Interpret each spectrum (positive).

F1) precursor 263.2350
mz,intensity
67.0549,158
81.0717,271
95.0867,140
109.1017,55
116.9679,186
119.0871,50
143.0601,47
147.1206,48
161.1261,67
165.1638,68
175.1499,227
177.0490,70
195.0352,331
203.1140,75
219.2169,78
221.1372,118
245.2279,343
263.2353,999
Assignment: No annotation. tR 133 s.

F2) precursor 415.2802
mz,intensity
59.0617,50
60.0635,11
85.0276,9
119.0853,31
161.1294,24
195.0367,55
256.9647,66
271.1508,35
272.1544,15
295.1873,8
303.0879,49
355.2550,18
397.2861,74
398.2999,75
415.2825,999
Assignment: Tentative composition C21H44KO5+. Another ion of the same compound would help confirm this. tR 103 s.

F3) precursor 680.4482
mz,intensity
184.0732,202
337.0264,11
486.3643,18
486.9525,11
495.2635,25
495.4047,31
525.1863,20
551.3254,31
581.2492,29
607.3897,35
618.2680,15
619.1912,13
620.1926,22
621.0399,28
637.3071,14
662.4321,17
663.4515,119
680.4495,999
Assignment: A weak lead: PC 26:1;O2, C34H66NO10P, [M+H]+. Confidence 0.54. tR 152 s.

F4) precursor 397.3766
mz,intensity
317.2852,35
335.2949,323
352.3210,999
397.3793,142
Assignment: Losses from the precursor: C2H7N to 352.3210. Tentative formulas, best first: C24H49N2O2+ 0.14. tR 121 s.

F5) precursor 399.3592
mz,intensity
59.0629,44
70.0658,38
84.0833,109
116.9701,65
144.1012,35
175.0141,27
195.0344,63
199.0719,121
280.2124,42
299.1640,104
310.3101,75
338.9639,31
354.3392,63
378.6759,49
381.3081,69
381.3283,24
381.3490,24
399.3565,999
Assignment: Losses from the precursor: H2O to 381.3490, CH3NO to 354.3392. Fragments with one fitting formula: 70.0658 C4H8N+. Often a marker: 70.0658 (proline immonium); isomers are possible. tR 139 s.

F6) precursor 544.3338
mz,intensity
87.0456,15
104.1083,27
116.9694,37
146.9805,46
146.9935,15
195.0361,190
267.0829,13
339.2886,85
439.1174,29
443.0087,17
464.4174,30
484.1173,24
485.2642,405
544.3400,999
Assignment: Tentative formulas, best first: C26H52NNaO7P+ 0.20. tR 99 s.

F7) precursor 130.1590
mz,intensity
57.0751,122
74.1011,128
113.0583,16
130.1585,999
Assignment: Composition C8H20N+; not identified further. tR 158 s.

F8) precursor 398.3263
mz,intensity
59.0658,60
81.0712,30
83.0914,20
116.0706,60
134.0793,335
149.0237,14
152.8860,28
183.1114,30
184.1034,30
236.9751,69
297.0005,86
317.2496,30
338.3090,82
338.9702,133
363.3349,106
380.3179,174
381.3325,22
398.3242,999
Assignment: Losses from the precursor: H2O to 380.3179. Assigned ions: 380.3179 C23H42NO3+, 317.2496 C21H33O2+, 116.0706 C5H10NO2+. Composition C23H44NO4+; not identified further. tR 164 s.

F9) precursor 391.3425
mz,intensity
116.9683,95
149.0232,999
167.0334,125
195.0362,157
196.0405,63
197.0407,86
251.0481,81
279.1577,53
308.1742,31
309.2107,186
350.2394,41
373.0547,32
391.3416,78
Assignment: Composition C22H47O5+; not identified further. Another ion of the same compound would help confirm this. tR 161 s.

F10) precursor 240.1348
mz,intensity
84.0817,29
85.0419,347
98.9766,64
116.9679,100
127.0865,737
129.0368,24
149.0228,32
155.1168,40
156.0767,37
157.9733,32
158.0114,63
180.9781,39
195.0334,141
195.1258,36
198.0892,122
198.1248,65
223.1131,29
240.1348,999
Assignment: Losses from the precursor: C3H6 to 198.0892. Fragments with one fitting formula: 156.0767 C6H10N3O2+. tR 136 s.

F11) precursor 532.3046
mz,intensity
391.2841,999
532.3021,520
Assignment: Losses from the precursor: C2H8NO4P to 391.2841. Tentative formulas, best first: C25H46N3O7S+ 0.15. tR 96 s.

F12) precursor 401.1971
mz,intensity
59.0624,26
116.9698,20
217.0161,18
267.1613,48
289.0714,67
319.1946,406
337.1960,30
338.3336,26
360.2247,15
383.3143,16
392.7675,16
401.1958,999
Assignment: Tentative formulas, best first: C24H25N4O2+ 0.15. tR 111 s.

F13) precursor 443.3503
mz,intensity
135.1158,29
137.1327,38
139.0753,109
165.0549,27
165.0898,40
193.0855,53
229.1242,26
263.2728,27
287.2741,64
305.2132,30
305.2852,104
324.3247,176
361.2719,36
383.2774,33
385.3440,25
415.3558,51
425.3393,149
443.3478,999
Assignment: Losses from the precursor: H2O to 425.3393, CO to 415.3558. Fragments with one fitting formula: 137.1327 C10H17+. Tentative formulas, best first: C24H47N2O5+ 0.70. The first would be C24H46N2O5 as [M+H]+. tR 131 s.

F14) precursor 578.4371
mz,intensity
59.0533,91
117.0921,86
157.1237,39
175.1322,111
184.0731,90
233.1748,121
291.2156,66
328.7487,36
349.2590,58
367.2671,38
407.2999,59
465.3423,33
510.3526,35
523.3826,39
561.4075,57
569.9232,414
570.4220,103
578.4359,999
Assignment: Fragments with one fitting formula: 117.0921 C6H13O2+. tR 111 s.

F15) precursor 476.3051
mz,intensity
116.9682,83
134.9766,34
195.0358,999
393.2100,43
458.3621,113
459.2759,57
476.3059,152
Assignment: Tentative formulas, best first: C24H46NO6S+ 0.11. tR 160 s.

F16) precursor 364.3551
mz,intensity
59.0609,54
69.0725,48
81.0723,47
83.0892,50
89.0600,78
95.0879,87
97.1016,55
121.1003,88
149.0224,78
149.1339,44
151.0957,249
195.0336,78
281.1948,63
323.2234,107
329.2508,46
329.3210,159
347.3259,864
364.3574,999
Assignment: Fragments with one fitting formula: 97.1016 C7H13+, 89.0600 C4H9O2+, 59.0609 C2H7N2+. tR 157 s.

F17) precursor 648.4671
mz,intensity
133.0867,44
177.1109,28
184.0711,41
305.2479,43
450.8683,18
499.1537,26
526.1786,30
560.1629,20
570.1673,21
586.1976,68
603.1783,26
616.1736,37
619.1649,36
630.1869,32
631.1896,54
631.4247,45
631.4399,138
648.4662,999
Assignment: Losses from the precursor: NH3 to 631.4399. Fragments with one fitting formula: 133.0867 C6H13O3+. Often a marker: 133.0867 (polyethylene glycol unit); isomers are possible. tR 94 s.

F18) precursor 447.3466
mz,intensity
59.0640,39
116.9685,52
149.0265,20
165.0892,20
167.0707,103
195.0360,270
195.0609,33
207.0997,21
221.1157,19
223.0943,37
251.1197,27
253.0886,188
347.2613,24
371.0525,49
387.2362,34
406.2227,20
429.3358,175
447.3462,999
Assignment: Losses from the precursor: H2O to 429.3358. Tentative composition C28H47O4+. The call may need more than this one scan. tR 155 s.

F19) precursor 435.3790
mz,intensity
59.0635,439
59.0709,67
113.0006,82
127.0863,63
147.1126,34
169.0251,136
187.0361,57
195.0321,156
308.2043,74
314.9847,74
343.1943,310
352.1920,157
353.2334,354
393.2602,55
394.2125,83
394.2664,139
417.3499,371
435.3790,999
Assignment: Composition C23H51N2O5+; not identified further. Another ion of the same compound would help confirm this. tR 103 s.

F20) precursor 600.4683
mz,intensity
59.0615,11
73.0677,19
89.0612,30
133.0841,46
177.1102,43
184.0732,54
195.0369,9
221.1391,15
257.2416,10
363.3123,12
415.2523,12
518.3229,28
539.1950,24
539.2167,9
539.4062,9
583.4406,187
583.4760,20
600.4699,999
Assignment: Losses from the precursor: NH3 to 583.4406. Tentative composition C30H66NO10+. The call may need more than this one scan. Confidence 0.79. tR 99 s.
Structure candidates for C30H62O10 [M+NH4]+, most likely first: Polidocanol, CCCCCCCCCCCCOCCOCCOCCOCCOCCOCCOCCOCCOCCO (0.54); none of these (0.46)

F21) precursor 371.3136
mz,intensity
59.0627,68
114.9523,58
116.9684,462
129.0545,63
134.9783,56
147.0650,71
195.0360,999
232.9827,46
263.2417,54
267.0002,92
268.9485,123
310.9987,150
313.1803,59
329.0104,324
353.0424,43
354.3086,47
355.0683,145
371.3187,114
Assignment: Tentative composition C22H43O4+. The call may need more than this one scan. Much of the strong signal is not assigned to this ion. tR 134 s.

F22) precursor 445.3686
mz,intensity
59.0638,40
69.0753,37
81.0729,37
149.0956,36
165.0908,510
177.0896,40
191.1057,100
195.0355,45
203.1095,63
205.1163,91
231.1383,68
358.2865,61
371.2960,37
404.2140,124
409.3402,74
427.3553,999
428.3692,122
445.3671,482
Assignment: Tentative formulas, best first: C29H49O3+ 0.94. tR 149 s.

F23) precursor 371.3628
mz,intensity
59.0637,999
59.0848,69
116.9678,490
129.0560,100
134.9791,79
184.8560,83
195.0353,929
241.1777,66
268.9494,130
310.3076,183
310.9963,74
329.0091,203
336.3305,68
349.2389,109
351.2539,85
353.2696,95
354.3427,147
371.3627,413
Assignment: Tentative composition C22H47N2O2+. Another ion of the same compound would help confirm this. Much of the strong signal is not assigned to this ion. tR 154 s.

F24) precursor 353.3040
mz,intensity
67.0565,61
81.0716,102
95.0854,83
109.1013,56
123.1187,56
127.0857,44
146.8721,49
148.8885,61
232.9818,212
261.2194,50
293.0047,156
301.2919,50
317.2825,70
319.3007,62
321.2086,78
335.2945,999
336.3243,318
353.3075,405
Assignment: Losses from the precursor: H2O to 335.2945. Fragments with one fitting formula: 109.1013 C8H13+, 95.0854 C7H11+. tR 108 s.

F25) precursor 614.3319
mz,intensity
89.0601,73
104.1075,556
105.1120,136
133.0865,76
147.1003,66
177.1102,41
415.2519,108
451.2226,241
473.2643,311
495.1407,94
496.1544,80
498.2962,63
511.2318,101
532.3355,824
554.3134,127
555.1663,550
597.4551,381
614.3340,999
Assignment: Losses from the precursor: C2H4O2 to 554.3134. Fragments with one fitting formula: 133.0865 C6H13O3+, 104.1075 C5H14NO+, 89.0601 C4H9O2+. Often a marker: 104.1075 (choline); isomers are possible. tR 114 s.

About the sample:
Organism or sample type: Homo sapiens
Run details: method: QTOF positive mode; material: white subcutaneous adipose tissue
Study: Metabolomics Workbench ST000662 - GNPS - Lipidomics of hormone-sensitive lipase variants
Keywords: Metabolomics Workbench, ST000662, MS analysis
Accession: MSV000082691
